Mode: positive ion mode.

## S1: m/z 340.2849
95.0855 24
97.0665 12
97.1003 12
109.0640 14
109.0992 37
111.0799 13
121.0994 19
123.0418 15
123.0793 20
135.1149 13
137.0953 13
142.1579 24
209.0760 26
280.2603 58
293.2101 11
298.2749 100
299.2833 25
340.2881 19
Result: Ion formula probably C20H38NO3+. Observed at 5.7 min.

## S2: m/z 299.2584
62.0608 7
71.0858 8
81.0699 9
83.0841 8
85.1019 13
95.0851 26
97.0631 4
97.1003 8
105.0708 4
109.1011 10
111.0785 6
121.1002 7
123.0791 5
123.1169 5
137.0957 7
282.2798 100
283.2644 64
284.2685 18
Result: Ion formula probably C18H35O3+. This scan alone may not settle the call. Much of the strong signal is not assigned to this ion. Observed at 5.7 min.

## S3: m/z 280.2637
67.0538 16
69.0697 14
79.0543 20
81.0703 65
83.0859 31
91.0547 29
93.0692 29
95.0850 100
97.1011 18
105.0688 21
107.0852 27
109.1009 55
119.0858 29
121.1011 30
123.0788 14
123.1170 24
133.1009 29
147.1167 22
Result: Tentatively the lipid FA 18:2 amide (C18H33NO, [M+H]+). Observed at 5.7 min.
Assigned peaks: m/z 67.0538 C5H7+; m/z 69.0697 C5H9+; m/z 79.0543 C6H7+; m/z 81.0703 C6H9+; m/z 83.0859 C6H11+; m/z 91.0547 C7H7+; m/z 93.0692 C7H9+; m/z 95.0850 C7H11+; m/z 97.1011 C7H13+; m/z 105.0688 C8H9+; m/z 107.0852 C8H11+; m/z 109.1009 C8H13+; m/z 119.0858 C9H11+; m/z 121.1011 C9H13+; m/z 123.1170 C9H15+; m/z 133.1009 C10H13+; m/z 147.1167 C11H15+

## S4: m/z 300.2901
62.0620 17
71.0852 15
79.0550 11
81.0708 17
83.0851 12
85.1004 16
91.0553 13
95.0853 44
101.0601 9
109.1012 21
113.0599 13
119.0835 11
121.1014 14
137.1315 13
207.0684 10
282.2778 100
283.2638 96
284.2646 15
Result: [M+H]+ of C18H37NO2; a weak lead is Palmitoylethanolamide, CCCCCCCCCCCCCCCC(=O)NCCO or something close to it. Observed at 5.7 min.
Assigned peaks: m/z 71.0852 C5H11+; m/z 79.0550 C6H7+; m/z 83.0851 C6H11+; m/z 85.1004 C6H13+; m/z 95.0853 C7H11+; m/z 101.0601 C5H9O2+; m/z 109.1012 C8H13+; m/z 113.0599 C6H9O2+; m/z 121.1014 C9H13+; m/z 137.1315 C10H17+; m/z 282.2778 C18H36NO+
Chance of each structure for C18H37NO2 [M+H]+: Palmitoylethanolamide, CCCCCCCCCCCCCCCC(=O)NCCO 44%; other 56%

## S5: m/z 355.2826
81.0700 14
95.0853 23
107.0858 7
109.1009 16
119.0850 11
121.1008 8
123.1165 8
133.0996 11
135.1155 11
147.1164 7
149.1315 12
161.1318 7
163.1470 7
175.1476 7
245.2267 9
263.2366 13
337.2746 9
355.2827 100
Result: Ion C21H39O4+, likely [M+H]+ of C21H38O4; structure open. Observed at 5.7 min.
Assigned peaks: m/z 81.0700 C6H9+; m/z 95.0853 C7H11+; m/z 107.0858 C8H11+; m/z 109.1009 C8H13+; m/z 119.0850 C9H11+; m/z 121.1008 C9H13+; m/z 123.1165 C9H15+; m/z 135.1155 C10H15+; m/z 147.1164 C11H15+; m/z 149.1315 C11H17+; m/z 161.1318 C12H17+; m/z 163.1470 C12H19+; m/z 175.1476 C13H19+; m/z 245.2267 C18H29+; m/z 263.2366 C18H31O+; m/z 355.2827 C21H39O4+ precursor

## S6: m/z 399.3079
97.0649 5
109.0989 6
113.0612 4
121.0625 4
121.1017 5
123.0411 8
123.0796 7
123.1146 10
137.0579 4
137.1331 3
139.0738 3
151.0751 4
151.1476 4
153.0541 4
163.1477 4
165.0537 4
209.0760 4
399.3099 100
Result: Small ions: 163.1477 C12H19+, 153.0541 C8H9O3+, 151.1476 C11H19+, 151.0751 C9H11O2+, 123.0796 C8H11O+, 97.0649 C6H9O+. Candidate ion formulas, none certain: C21H44NaO5+, score 0.08. Observed at 5.8 min.

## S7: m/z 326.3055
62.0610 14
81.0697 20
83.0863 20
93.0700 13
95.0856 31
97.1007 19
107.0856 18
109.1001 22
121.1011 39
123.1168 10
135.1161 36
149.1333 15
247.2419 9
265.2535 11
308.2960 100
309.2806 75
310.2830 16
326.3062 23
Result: The ion is C20H40NO2+. Observed at 5.8 min.

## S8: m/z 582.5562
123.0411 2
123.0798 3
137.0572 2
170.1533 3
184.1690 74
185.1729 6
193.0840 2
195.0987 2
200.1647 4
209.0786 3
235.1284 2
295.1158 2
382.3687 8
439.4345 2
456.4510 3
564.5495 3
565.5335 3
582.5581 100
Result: Ion formula probably C35H72N3O3+. Observed at 5.8 min.
Assigned peaks: m/z 170.1533 C10H20NO+; m/z 184.1690 C11H22NO+; m/z 200.1647 C11H22NO2+; m/z 582.5581 C35H72N3O3+ precursor

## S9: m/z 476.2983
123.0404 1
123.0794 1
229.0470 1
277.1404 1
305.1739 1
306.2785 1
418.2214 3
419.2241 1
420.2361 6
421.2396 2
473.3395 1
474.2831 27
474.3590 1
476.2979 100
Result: Ion formula probably C25H43NNaO6+. This scan alone may not settle the call. Observed at 5.9 min.

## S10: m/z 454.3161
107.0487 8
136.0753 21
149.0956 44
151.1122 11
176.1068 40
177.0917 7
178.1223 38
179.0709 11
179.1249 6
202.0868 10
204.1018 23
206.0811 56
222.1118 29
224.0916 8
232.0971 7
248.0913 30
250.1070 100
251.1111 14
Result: Ion formula probably C25H44NO6+. Another ion of the same compound would help confirm this. Observed at 5.9 min.
Assigned peaks: m/z 107.0487 C7H7O+; m/z 136.0753 C8H10NO+; m/z 149.0956 C10H13O+; m/z 151.1122 C10H15O+; m/z 176.1068 C11H14NO+; m/z 178.1223 C11H16NO+; m/z 204.1018 C12H14NO2+; m/z 206.0811 C11H12NO3+; m/z 222.1118 C12H16NO3+; m/z 224.0916 C11H14NO4+; m/z 232.0971 C13H14NO3+; m/z 248.0913 C13H14NO4+

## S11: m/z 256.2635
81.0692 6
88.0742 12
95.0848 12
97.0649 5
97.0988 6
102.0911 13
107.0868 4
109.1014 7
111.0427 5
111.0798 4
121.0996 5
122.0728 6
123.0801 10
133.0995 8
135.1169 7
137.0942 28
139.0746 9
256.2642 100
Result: The ion is C16H34NO+. This scan alone may not settle the call. Observed at 5.9 min.

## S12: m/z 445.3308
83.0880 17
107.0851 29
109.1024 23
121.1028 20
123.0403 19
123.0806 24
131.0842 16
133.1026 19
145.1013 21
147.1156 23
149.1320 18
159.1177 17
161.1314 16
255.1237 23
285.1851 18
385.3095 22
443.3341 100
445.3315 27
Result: Ion formula probably C28H45O4+. Observed at 5.9 min.

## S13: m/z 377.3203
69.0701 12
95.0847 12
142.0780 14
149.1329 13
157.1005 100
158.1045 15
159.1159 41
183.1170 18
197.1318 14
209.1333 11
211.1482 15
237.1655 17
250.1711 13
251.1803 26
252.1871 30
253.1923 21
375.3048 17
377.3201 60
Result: Ion formula probably C28H41+. Observed at 5.9 min.
Assigned peaks: m/z 69.0701 C5H9+; m/z 95.0847 C7H11+; m/z 142.0780 C11H10+•; m/z 149.1329 C11H17+; m/z 157.1005 C12H13+; m/z 159.1159 C12H15+; m/z 183.1170 C14H15+; m/z 197.1318 C15H17+; m/z 211.1482 C16H19+; m/z 250.1711 C19H22+•; m/z 252.1871 C19H24+•; m/z 377.3201 C28H41+ precursor

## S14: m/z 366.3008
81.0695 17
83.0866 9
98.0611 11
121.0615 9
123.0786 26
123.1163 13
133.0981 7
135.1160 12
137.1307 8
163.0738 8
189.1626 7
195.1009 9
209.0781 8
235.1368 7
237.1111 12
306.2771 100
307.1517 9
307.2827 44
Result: Ion formula probably C22H40NO3+. Observed at 6.0 min.

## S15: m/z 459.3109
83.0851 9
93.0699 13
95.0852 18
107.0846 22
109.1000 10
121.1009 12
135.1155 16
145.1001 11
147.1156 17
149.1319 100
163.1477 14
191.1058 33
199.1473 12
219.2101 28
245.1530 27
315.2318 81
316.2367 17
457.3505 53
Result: Ion C28H43O5+, likely [M+H]+ of C28H42O5; structure open. Observed at 6.0 min.
Assigned peaks: m/z 83.0851 C6H11+; m/z 93.0699 C7H9+; m/z 95.0852 C7H11+; m/z 107.0846 C8H11+; m/z 109.1000 C8H13+; m/z 121.1009 C9H13+; m/z 135.1155 C10H15+; m/z 145.1001 C11H13+; m/z 147.1156 C11H15+; m/z 149.1319 C11H17+; m/z 163.1477 C12H19+; m/z 191.1058 C12H15O2+; m/z 199.1473 C15H19+; m/z 219.2101 C16H27+; m/z 245.1530 C16H21O2+; m/z 315.2318 C21H31O2+
Chance of each structure for C28H42O5 [M+H]+: Chaxine B, CC(C)C(C)C=CC(C)C1CCC2C(=CC(=O)OC3(C)CCC(O)CC3=O)C(=O)CCC21C 31%; other 69%

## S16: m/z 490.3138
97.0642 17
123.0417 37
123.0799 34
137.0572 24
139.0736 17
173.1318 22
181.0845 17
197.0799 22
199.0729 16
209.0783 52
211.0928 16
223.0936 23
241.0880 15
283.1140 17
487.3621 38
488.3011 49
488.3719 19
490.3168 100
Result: Small ions: 173.1318 C13H17+, 123.0799 C8H11O+, 97.0642 C6H9O+. Observed at 6.0 min.

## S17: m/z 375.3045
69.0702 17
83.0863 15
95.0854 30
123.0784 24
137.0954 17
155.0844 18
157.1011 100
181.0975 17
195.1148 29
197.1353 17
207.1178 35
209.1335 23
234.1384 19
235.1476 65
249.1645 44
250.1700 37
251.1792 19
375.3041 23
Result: Small ions: 157.1011 C12H13+, 137.0954 C9H13O+, 95.0854 C7H11+, 69.0702 C5H9+. Observed at 6.0 min.

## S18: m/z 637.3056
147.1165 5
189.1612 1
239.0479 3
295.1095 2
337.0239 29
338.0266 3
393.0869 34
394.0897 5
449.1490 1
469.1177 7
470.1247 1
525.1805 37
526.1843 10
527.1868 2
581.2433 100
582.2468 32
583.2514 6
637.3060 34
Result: Ion formula probably C33H51O8P2+. Observed at 6.1 min.

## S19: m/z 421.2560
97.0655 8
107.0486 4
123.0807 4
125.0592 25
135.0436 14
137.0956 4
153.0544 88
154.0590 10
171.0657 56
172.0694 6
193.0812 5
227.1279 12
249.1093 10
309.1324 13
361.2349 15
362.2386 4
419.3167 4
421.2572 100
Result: Ion formula probably C22H38NaO6+. Observed at 6.1 min.
Assigned peaks: m/z 97.0655 C6H9O+; m/z 107.0486 C7H7O+; m/z 123.0807 C8H11O+; m/z 125.0592 C7H9O2+; m/z 135.0436 C8H7O2+; m/z 137.0956 C9H13O+; m/z 153.0544 C8H9O3+; m/z 171.0657 C8H11O4+; m/z 227.1279 C12H19O4+; m/z 249.1093 C12H18NaO4+; m/z 361.2349 C20H34NaO4+; m/z 421.2572 C22H38NaO6+ precursor

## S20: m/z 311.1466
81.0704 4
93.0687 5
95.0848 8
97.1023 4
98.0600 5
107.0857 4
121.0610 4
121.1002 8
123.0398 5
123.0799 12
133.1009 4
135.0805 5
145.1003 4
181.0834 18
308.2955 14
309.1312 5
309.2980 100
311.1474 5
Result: Ion C14H24NaO6+, likely [M+Na]+ of C14H24O6; structure open. Much of the strong signal is not assigned to this ion. Observed at 6.2 min.

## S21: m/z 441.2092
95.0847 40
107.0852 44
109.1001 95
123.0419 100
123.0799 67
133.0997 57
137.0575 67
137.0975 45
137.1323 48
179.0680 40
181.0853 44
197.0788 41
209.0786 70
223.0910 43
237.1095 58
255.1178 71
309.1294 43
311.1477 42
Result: Ion C20H34NaO9+, likely [M+Na]+ of C20H34O9; structure open. This scan alone may not settle the call. Observed at 6.2 min.
Assigned peaks: m/z 95.0847 C7H11+; m/z 107.0852 C8H11+; m/z 109.1001 C8H13+; m/z 123.0419 C5H8NaO2+; m/z 123.0799 C8H11O+; m/z 137.0575 C6H10NaO2+; m/z 137.1323 C10H17+; m/z 179.0680 C8H12NaO3+; m/z 181.0853 C10H13O3+; m/z 197.0788 C8H14NaO4+; m/z 209.0786 C9H14NaO4+; m/z 237.1095 C11H18NaO4+; m/z 309.1294 C14H22NaO6+; m/z 311.1477 C16H23O6+

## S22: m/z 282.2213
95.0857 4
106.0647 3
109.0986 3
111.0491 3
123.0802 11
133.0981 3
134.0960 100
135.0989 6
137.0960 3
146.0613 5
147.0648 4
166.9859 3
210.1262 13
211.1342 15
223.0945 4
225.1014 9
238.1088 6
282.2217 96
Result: Ion C20H28N+, likely [M+H]+ of C20H27N; structure open. This scan alone may not settle the call. Observed at 6.2 min.
Assigned peaks: m/z 95.0857 C7H11+; m/z 134.0960 C9H12N+; m/z 210.1262 C15H16N+; m/z 211.1342 C15H17N+•; m/z 282.2217 C20H28N+ precursor
Chance of each structure for C20H27N [M+H]+: DBDPA, CC(C)(C)c1ccc(Nc2ccc(C(C)(C)C)cc2)cc1 11%; N-phenyl-4-(2,4,4-trimethylpentan-2-yl)aniline, CC(C)(C)CC(C)(C)c1ccc(Nc2ccccc2)cc1 7%; other 82%

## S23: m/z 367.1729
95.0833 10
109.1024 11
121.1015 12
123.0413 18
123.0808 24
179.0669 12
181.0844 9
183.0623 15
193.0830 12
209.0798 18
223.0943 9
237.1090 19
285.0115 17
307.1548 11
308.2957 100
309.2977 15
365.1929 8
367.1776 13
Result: Ion formula probably C17H28NaO7+. This scan alone may not settle the call. Observed at 6.2 min.

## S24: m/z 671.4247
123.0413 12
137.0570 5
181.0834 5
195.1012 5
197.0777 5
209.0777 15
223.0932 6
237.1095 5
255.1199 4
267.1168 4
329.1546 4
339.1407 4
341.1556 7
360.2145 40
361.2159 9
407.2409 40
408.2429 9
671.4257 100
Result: Candidate ion formulas, none certain: C36H60N2NaO8+, score 0.10. Observed at 6.2 min.

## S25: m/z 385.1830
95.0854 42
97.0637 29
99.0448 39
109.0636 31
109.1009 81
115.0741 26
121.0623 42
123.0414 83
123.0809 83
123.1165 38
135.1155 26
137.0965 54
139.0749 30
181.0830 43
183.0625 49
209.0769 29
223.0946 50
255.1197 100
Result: Ion formula probably C17H30NaO8+. Another ion of the same compound would help confirm this. Observed at 6.3 min.
Assigned peaks: m/z 95.0854 C7H11+; m/z 97.0637 C6H9O+; m/z 109.0636 C7H9O+; m/z 109.1009 C8H13+; m/z 115.0741 C6H11O2+; m/z 121.0623 C6H10NaO+; m/z 123.0414 C5H8NaO2+; m/z 123.0809 C8H11O+; m/z 123.1165 C9H15+; m/z 135.1155 C10H15+; m/z 137.0965 C9H13O+; m/z 139.0749 C8H11O2+; m/z 181.0830 C8H14NaO3+; m/z 183.0625 C7H12NaO4+; m/z 209.0769 C9H14NaO4+; m/z 255.1197 C11H20NaO5+

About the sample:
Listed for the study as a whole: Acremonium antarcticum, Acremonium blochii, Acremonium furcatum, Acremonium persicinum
Acquired on: impact HD
Preparation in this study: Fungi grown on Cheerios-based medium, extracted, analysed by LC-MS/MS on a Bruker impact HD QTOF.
Medium: Cheerios-based medium
Method: LC-MS/MS, Bruker impact HD
Study: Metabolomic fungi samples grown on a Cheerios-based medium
Tags: Metabolomic, fungi, Microbes, Cheerios
Accession: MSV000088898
